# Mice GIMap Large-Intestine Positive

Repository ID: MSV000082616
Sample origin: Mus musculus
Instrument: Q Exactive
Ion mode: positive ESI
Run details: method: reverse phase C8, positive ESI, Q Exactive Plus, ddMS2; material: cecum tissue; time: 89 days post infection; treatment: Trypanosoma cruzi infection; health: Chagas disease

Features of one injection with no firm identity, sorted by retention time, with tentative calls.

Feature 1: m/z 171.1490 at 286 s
55.0546[26] = C4H7+ loss of C5H12N2O
56.0496[5] = C3H6N+ loss of C6H13NO
59.0606[4] = C2H7N2+ loss of C7H12O
69.0699[7] = C5H9+ loss of C4H10N2O
70.0652[3]
72.0444[92] = C3H6NO+ loss of C6H13N
72.0809[9] = C4H10N+ loss of C5H9NO
79.0542[3]
81.0701[3]
83.0855[24] = C6H11+ loss of C3H8N2O
84.0444[52] = C4H6NO+ loss of C5H13N
84.0806[2]
86.0963[4] = C5H12N+ loss of C4H7NO
89.0709[86] = C3H9N2O+ loss of C6H10
93.0525[3]
93.0574[5]
93.0696[4] = C7H9+ loss of C2H10N2O
94.0605[5]
97.0649[8] = C6H9O+ loss of C3H10N2
97.1012[3]
111.0802[3]
111.0918[6] = C6H11N2+ loss of C3H8O
113.1073[16] = C6H13N2+ loss of C3H6O
130.0499[36]
154.1338[13]
171.1490[100] = precursor
Interpretation: Likely formula C9H18N2O ([M+H]+, ion C9H19N2O+). Estimated probability 0.88.
Chance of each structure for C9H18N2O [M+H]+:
  3-Cyclohexyl-1,1-dimethylurea, CN(C)C(=O)NC1CCCCC1 0.14
  other 0.86

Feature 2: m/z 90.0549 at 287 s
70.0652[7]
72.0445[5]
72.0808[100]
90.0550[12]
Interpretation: Composition C3H8NO2+; not identified further. Much of the strong signal is not assigned to this ion.

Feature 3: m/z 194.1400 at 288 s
56.0498[12] = C3H6N+ loss of C6H10N4
58.0654[33] = C3H8N+ loss of C6H8N4
59.0606[12] = C2H7N2+ loss of C7H9N3
68.0495[10] = C4H6N+ loss of C5H10N4
70.0653[18] = C4H8N+ loss of C5H8N4
81.0447[11] = C4H5N2+ loss of C5H11N3
83.0604[11] = C4H7N2+ loss of C5H9N3
85.0761[9] = C4H9N2+ loss of C5H7N3
95.0604[14] = C5H7N2+ loss of C4H9N3
98.0710[8] = C4H8N3+ loss of C5H8N2
107.0491[22]
109.0760[13] = C6H9N2+ loss of C3H7N3
110.0715[22] = C5H8N3+ loss of C4H8N2
111.0916[23] = C6H11N2+ loss of C3H5N3
112.0869[23] = C5H10N3+ loss of C4H6N2
114.0660[7]
114.1025[7] = C5H12N3+ loss of C4H4N2
120.0806[7]
125.0822[7] = C5H9N4+ loss of C4H7N
135.0441[100]
136.0869[42] = C7H10N3+ loss of C2H6N2
137.0822[7] = C6H9N4+ loss of C3H7N
151.0976[20] = C7H11N4+ loss of C2H5N
152.1182[9] = C8H14N3+ loss of CH2N2
153.1134[25] = C7H13N4+ loss of C2H3N
166.1091[8] = C7H12N5+ loss of C2H4
177.1133[20]
194.1400[56] = precursor
Interpretation: Ion formula probably C9H16N5+. Estimated probability 0.83.

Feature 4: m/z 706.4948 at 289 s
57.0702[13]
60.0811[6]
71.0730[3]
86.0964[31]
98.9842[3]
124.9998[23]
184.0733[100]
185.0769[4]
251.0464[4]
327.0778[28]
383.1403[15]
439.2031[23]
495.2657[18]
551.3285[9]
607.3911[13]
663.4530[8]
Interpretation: By mass alone: 86.0964 C5H12N+, 60.0811 C3H10N+, 57.0702 C4H9+. No formula scored well. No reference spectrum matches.

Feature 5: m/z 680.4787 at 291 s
57.0702[52] = C4H9+
60.0447[6]
67.0545[3]
79.0544[2]
81.0699[3]
91.0543[4] = C7H7+
95.0854[8] = C7H11+
147.1169[7] = C11H15+
233.0354[2]
250.2531[7] = C17H32N+
251.0473[11] = C12H12O4P+
327.0778[100] = C18H16O4P+
383.1401[47] = C22H24O4P+
383.3145[2]
407.3158[4]
439.2030[77] = C26H32O4P+
495.2650[65] = C30H40O4P+ loss of C12H27N
551.3282[21] = C34H48O4P+ loss of C8H19N
607.3901[38] = C38H56O4P+ loss of C4H11N
663.4539[22] = C42H64O4P+ loss of NH3
Interpretation: [M+NH4]+ of C42H63O4P, probably Tris(2,4-di-tert-butylphenyl)phosphate, CC(C)(C)c1ccc(OP(=O)(Oc2ccc(C(C)(C)C)cc2C(C)(C)C)Oc2ccc(C(C)(C)C)cc2C(C)(C)C)c(C(C)(C)C)c1. Estimated probability 0.73.
Chance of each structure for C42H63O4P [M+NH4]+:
  Tris(2,4-di-tert-butylphenyl)phosphate, CC(C)(C)c1ccc(OP(=O)(Oc2ccc(C(C)(C)C)cc2C(C)(C)C)Oc2ccc(C(C)(C)C)cc2C(C)(C)C)c(C(C)(C)C)c1 0.73
  other 0.27

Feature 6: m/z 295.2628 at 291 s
55.0546[63] = C4H7+
57.0702[31] = C4H9+
67.0544[60] = C5H7+
69.0700[100] = C5H9+
79.0543[21] = C6H7+
81.0699[96] = C6H9+
83.0855[68] = C6H11+
91.0542[26] = C7H7+
93.0699[38] = C7H9+
95.0855[82] = C7H11+
97.0648[16] = C6H9O+ loss of C13H26O
97.1012[50] = C7H13+ loss of C12H22O2
105.0699[26] = C8H9+ loss of C11H26O2
107.0856[31] = C8H11+ loss of C11H24O2
109.1012[52] = C8H13+ loss of C11H22O2
111.1168[22] = C8H15+ loss of C11H20O2
119.0856[30] = C9H11+ loss of C10H24O2
121.1012[32] = C9H13+ loss of C10H22O2
123.1167[21] = C9H15+ loss of C10H20O2
133.1011[37] = C10H13+ loss of C9H22O2
135.1168[21] = C10H15+ loss of C9H20O2
147.1167[27] = C11H15+ loss of C8H20O2
149.1325[23] = C11H17+ loss of C8H18O2
161.1326[20] = C12H17+ loss of C7H18O2
163.1479[17] = C12H19+ loss of C7H16O2
175.1481[18]
245.2264[81] = C18H29+ loss of CH6O2
263.2370[88] = C18H31O+ loss of CH4O
Interpretation: Tentatively the lipid FA 18:1;O methyl ester (C19H36O3, [M+H-H2O]+). Estimated probability 0.66.

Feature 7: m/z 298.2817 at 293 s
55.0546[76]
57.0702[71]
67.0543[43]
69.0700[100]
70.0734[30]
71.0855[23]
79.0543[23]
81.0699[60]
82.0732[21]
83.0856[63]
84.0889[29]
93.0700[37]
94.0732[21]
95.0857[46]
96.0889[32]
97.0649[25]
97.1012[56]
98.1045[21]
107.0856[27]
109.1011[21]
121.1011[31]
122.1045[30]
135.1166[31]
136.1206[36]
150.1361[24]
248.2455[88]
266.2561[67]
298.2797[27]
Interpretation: Tentatively the lipid FA 18:1 methyl ester (C19H36O2, [M+H]+). The selected precursor is its M+1 isotope peak. Estimated probability 0.59.

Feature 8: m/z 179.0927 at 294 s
55.0545[24] = C4H7+ loss of C4H4N4O
56.0497[26] = C3H6N+ loss of C5H5N3O
68.0495[23] = C4H6N+ loss of C4H5N3O
70.0653[35] = C4H8N+ loss of C4H3N3O
72.0808[24]
80.0493[19] = C5H6N+ loss of C3H5N3O
81.0445[20] = C4H5N2+ loss of C4H6N2O
84.0556[20] = C3H6N3+ loss of C5H5NO
94.0651[21] = C6H8N+ loss of C2H3N3O
95.0603[43] = C5H7N2+ loss of C3H4N2O
96.0554[24] = C4H6N3+ loss of C4H5NO
97.0761[98] = C5H9N2+ loss of C3H2N2O
98.0711[24] = C4H8N3+ loss of C4H3NO
109.0756[19] = C6H9N2+ loss of C2H2N2O
110.0714[33] = C5H8N3+ loss of C3H3NO
111.0915[25] = C6H11N2+ loss of C2N2O
112.0871[75] = C5H10N3+ loss of C3HNO
120.0810[38]
122.0714[49] = C6H8N3+ loss of C2H3NO
136.0867[26] = C7H10N3+ loss of HNCO
137.0822[54] = C6H9N4+ loss of C2H2O
137.1073[24]
138.0863[31]
138.1024[95]
139.0975[100]
152.1071[74]
153.1133[26]
163.0967[41]
Interpretation: Likely formula C8H10N4O ([M+H]+, ion C8H11N4O+). A better scan would help confirm this. Estimated probability 0.79.

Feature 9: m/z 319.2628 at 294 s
55.0545[11] = C4H7+
57.0700[8] = C4H9+
67.0544[35] = C5H7+
69.0699[12] = C5H9+
79.0543[30] = C6H7+
81.0699[35] = C6H9+
91.0543[24] = C7H7+
93.0699[45] = C7H9+
95.0856[29] = C7H11+
105.0700[20] = C8H9+
107.0855[30] = C8H11+
109.1013[12] = C8H13+
119.0856[23] = C9H11+
121.1010[38] = C9H13+ loss of C12H22O2
131.0857[9] = C10H11+ loss of C11H24O2
133.1012[23] = C10H13+ loss of C11H22O2
135.1167[13] = C10H15+ loss of C11H20O2
145.1012[9] = C11H13+ loss of C10H22O2
147.1169[16] = C11H15+ loss of C10H20O2
161.1331[13] = C12H17+ loss of C9H18O2
175.1483[9] = C13H19+ loss of C8H16O2
177.1636[7] = C13H21+ loss of C8H14O2
203.1793[10] = C15H23+ loss of C6H12O2
235.1695[11] = C15H23O2+ loss of C6H12
245.2260[9] = C18H29+ loss of C3H6O2
269.2267[13] = C20H29+ loss of CH6O2
287.2363[26] = C20H31O+ loss of CH4O
319.2629[100] = precursor
Interpretation: Tentatively the lipid FA 20:3;O methyl ester (C21H36O3, [M+H-H2O]+). Estimated probability 0.74.

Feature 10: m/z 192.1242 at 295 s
56.0498[7] = C3H6N+ loss of C6H8N4
59.0607[7] = C2H7N2+ loss of C7H7N3
68.0496[9] = C4H6N+ loss of C5H8N4
82.0650[5] = C5H8N+ loss of C4H6N4
83.0605[7] = C4H7N2+ loss of C5H7N3
95.0603[5] = C5H7N2+ loss of C4H7N3
105.0697[5]
108.0555[7] = C5H6N3+ loss of C4H8N2
109.0760[15] = C6H9N2+ loss of C3H5N3
110.0713[25] = C5H8N3+ loss of C4H6N2
111.0791[14]
112.0868[15] = C5H10N3+ loss of C4H4N2
120.0810[8]
122.0713[5] = C6H8N3+ loss of C3H6N2
124.0871[11] = C6H10N3+ loss of C3H4N2
134.0709[10] = C7H8N3+ loss of C2H6N2
136.0870[5] = C7H10N3+ loss of C2H4N2
146.0600[100]
146.0963[19]
149.0820[17] = C7H9N4+ loss of C2H5N
150.0897[5]
150.1025[15] = C8H12N3+ loss of CH2N2
151.0978[29] = C7H11N4+ loss of C2H3N
152.1057[7]
165.1135[5] = C8H13N4+ loss of HCN
174.0547[5]
175.0977[13] = C9H11N4+ loss of NH3
192.1245[51] = precursor
Interpretation: Ion formula probably C9H14N5+. Estimated probability 0.78.

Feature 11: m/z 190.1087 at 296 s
67.0293[30] = C3H3N2+ loss of C6H9N3
68.0495[10] = C4H6N+ loss of C5H6N4
80.0495[25] = C5H6N+ loss of C4H6N4
81.0448[16] = C4H5N2+ loss of C5H7N3
95.0603[15] = C5H7N2+ loss of C4H5N3
105.0699[10]
107.0604[21] = C6H7N2+ loss of C3H5N3
108.0558[25] = C5H6N3+ loss of C4H6N2
110.0714[28] = C5H8N3+ loss of C4H4N2
111.0793[12]
120.0555[8] = C6H6N3+ loss of C3H6N2
122.0712[32] = C6H8N3+ loss of C3H4N2
123.0790[6]
124.0870[10] = C6H10N3+ loss of C3H2N2
132.0555[9] = C7H6N3+ loss of C2H6N2
134.0714[8] = C7H8N3+ loss of C2H4N2
135.0667[6] = C6H7N4+ loss of C3H5N
136.0870[7] = C7H10N3+ loss of C2H2N2
147.0670[14] = C7H7N4+ loss of C2H5N
148.0752[5]
148.0865[26] = C8H10N3+ loss of CH2N2
149.0233[8]
149.0821[80] = C7H9N4+ loss of C2H3N
150.0901[35] = C7H10N4+•
162.0549[26]
163.0978[22] = C8H11N4+ loss of HCN
173.0823[21] = C9H9N4+ loss of NH3
190.1090[100] = precursor
Interpretation: Composition C9H12N5+; not identified further. A better scan would help confirm this. Estimated probability 0.95.

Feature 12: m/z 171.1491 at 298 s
55.0546[25] = C4H7+ loss of C5H12N2O
56.0497[3]
58.0654[2]
59.0607[5] = C2H7N2+ loss of C7H12O
69.0700[6] = C5H9+ loss of C4H10N2O
70.0653[5] = C4H8N+ loss of C5H11NO
72.0444[97] = C3H6NO+ loss of C6H13N
72.0808[9] = C4H10N+ loss of C5H9NO
83.0855[23] = C6H11+ loss of C3H8N2O
84.0444[46] = C4H6NO+ loss of C5H13N
84.0807[3]
85.0759[3]
86.0599[3]
86.0963[4] = C5H12N+ loss of C4H7NO
89.0709[84] = C3H9N2O+ loss of C6H10
93.0573[5]
93.0699[3]
94.0605[4]
97.0648[7] = C6H9O+ loss of C3H10N2
110.0712[4]
111.0916[7] = C6H11N2+ loss of C3H8O
113.1073[15] = C6H13N2+ loss of C3H6O
130.0499[33]
154.1337[12]
171.1491[100] = precursor
Interpretation: Ion formula probably C9H19N2O+. Estimated probability 0.57.

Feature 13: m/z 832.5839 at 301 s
59.0494[4] = C3H7O+
60.0811[6] = C3H10N+
67.0544[12] = C5H7+
69.0699[4] = C5H9+
71.0731[11]
71.0855[3]
79.0544[7] = C6H7+
81.0700[8] = C6H9+
86.0964[70] = C5H12N+
91.0543[10] = C7H7+
93.0698[7] = C7H9+
95.0856[8] = C7H11+
98.9842[4]
105.0702[6] = C8H9+
119.0856[4] = C9H11+
124.9999[27]
146.9817[33] = C2H5NaO4P+
184.0734[100]
361.2743[3]
649.5160[27]
773.5018[9]
832.5803[6] = precursor
Interpretation: Ion formula probably C46H84NNaO8P+. Likely class: Glycerophospholipids. Estimated probability 0.57.

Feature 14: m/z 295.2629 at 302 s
55.0546[72] = C4H7+
57.0702[29] = C4H9+
67.0544[64] = C5H7+
69.0700[100] = C5H9+
79.0543[22] = C6H7+
81.0699[91] = C6H9+
83.0855[63] = C6H11+
91.0542[29] = C7H7+
93.0699[38] = C7H9+
95.0855[84] = C7H11+
97.0649[16] = C6H9O+ loss of C13H26O
97.1012[51] = C7H13+ loss of C12H22O2
105.0699[29] = C8H9+ loss of C11H26O2
107.0855[27] = C8H11+ loss of C11H24O2
109.1012[49] = C8H13+ loss of C11H22O2
111.1168[18] = C8H15+ loss of C11H20O2
119.0855[30] = C9H11+ loss of C10H24O2
121.1012[32] = C9H13+ loss of C10H22O2
123.1168[22] = C9H15+ loss of C10H20O2
133.1012[37] = C10H13+ loss of C9H22O2
135.1168[24] = C10H15+ loss of C9H20O2
147.1168[24] = C11H15+ loss of C8H20O2
149.1324[21] = C11H17+ loss of C8H18O2
161.1326[21] = C12H17+ loss of C7H18O2
163.1481[17] = C12H19+ loss of C7H16O2
175.1480[15]
245.2263[87] = C18H29+ loss of CH6O2
263.2371[91] = C18H31O+ loss of CH4O
Interpretation: Tentatively the lipid FA 18:1;O methyl ester (C19H36O3, [M+H-H2O]+). Estimated probability 0.66.

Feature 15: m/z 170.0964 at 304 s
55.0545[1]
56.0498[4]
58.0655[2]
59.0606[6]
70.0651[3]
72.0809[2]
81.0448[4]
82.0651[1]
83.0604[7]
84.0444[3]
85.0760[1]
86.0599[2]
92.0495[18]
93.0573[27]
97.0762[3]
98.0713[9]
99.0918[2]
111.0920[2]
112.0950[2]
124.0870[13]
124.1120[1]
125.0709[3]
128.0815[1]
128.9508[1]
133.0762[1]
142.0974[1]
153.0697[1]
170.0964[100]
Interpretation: Composition C12H12N+; not identified further.

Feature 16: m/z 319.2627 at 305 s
55.0546[10] = C4H7+
67.0544[33] = C5H7+
69.0701[14] = C5H9+
79.0543[27] = C6H7+
81.0699[37] = C6H9+
91.0541[23] = C7H7+
93.0699[48] = C7H9+
95.0855[28] = C7H11+
105.0700[26] = C8H9+
107.0855[19] = C8H11+
109.1011[9] = C8H13+
119.0855[23] = C9H11+
121.1012[32] = C9H13+ loss of C12H22O2
131.0854[10] = C10H11+ loss of C11H24O2
133.1012[19] = C10H13+ loss of C11H22O2
135.0803[8] = C9H11O+ loss of C12H24O
135.1168[14] = C10H15+ loss of C11H20O2
147.1169[14] = C11H15+ loss of C10H20O2
161.1325[10] = C12H17+ loss of C9H18O2
163.1484[9] = C12H19+ loss of C9H16O2
171.1167[8] = C13H15+ loss of C8H20O2
177.1638[8] = C13H21+ loss of C8H14O2
185.1328[10]
203.1793[10] = C15H23+ loss of C6H12O2
245.2270[11] = C18H29+ loss of C3H6O2
269.2259[18] = C20H29+ loss of CH6O2
287.2370[21] = C20H31O+ loss of CH4O
319.2629[100] = precursor
Interpretation: Tentatively the lipid FA 20:3;O methyl ester (C21H36O3, [M+H-H2O]+). Estimated probability 0.74.

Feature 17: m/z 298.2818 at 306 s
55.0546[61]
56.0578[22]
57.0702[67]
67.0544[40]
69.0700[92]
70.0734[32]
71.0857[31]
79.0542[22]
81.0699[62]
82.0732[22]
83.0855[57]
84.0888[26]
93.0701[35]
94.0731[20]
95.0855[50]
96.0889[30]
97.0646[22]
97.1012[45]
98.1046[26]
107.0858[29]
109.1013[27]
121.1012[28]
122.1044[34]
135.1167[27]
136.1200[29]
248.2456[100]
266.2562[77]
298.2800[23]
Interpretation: Composition C19H37O2+; not identified further. Likely class: Fatty Acyls. The selected precursor is its M+1 isotope peak. Estimated probability 0.95.

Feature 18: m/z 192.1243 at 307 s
56.0499[10] = C3H6N+ loss of C6H8N4
59.0606[7] = C2H7N2+ loss of C7H7N3
68.0496[13] = C4H6N+ loss of C5H8N4
69.0448[6] = C3H5N2+ loss of C6H9N3
81.0447[8] = C4H5N2+ loss of C5H9N3
83.0605[8] = C4H7N2+ loss of C5H7N3
95.0604[7] = C5H7N2+ loss of C4H7N3
105.0699[8]
107.0604[7] = C6H7N2+ loss of C3H7N3
108.0559[9] = C5H6N3+ loss of C4H8N2
109.0760[22] = C6H9N2+ loss of C3H5N3
110.0714[35] = C5H8N3+ loss of C4H6N2
111.0791[16]
112.0870[19] = C5H10N3+ loss of C4H4N2
120.0807[11]
122.0713[7] = C6H8N3+ loss of C3H6N2
124.0870[13] = C6H10N3+ loss of C3H4N2
134.0714[16] = C7H8N3+ loss of C2H6N2
138.1024[7] = C7H12N3+ loss of C2H2N2
146.0600[100]
146.0963[23]
149.0822[21] = C7H9N4+ loss of C2H5N
150.1027[17] = C8H12N3+ loss of CH2N2
151.0976[36] = C7H11N4+ loss of C2H3N
152.1056[9]
165.1129[9] = C8H13N4+ loss of HCN
175.0978[24] = C9H11N4+ loss of NH3
192.1246[78] = precursor
Interpretation: Ion formula probably C9H14N5+. Estimated probability 0.78.

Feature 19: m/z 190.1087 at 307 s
67.0293[24] = C3H3N2+ loss of C6H9N3
68.0495[11] = C4H6N+ loss of C5H6N4
80.0495[26] = C5H6N+ loss of C4H6N4
81.0447[20] = C4H5N2+ loss of C5H7N3
83.0605[10] = C4H7N2+ loss of C5H5N3
95.0605[14] = C5H7N2+ loss of C4H5N3
105.0698[11]
107.0603[22] = C6H7N2+ loss of C3H5N3
108.0557[24] = C5H6N3+ loss of C4H6N2
110.0713[34] = C5H8N3+ loss of C4H4N2
111.0790[14]
120.0556[12] = C6H6N3+ loss of C3H6N2
121.0759[10] = C7H9N2+ loss of C2H3N3
122.0713[40] = C6H8N3+ loss of C3H4N2
124.0864[11] = C6H10N3+ loss of C3H2N2
132.0559[8] = C7H6N3+ loss of C2H6N2
135.0663[8] = C6H7N4+ loss of C3H5N
136.0868[10] = C7H10N3+ loss of C2H2N2
147.0669[12] = C7H7N4+ loss of C2H5N
148.0748[8]
148.0870[28] = C8H10N3+ loss of CH2N2
149.0235[10]
149.0822[89] = C7H9N4+ loss of C2H3N
150.0899[35] = C7H10N4+•
162.0550[19]
163.0977[28] = C8H11N4+ loss of HCN
173.0819[21] = C9H9N4+ loss of NH3
190.1090[100] = precursor
Interpretation: Composition C9H12N5+; not identified further. A better scan would help confirm this. Estimated probability 0.94.
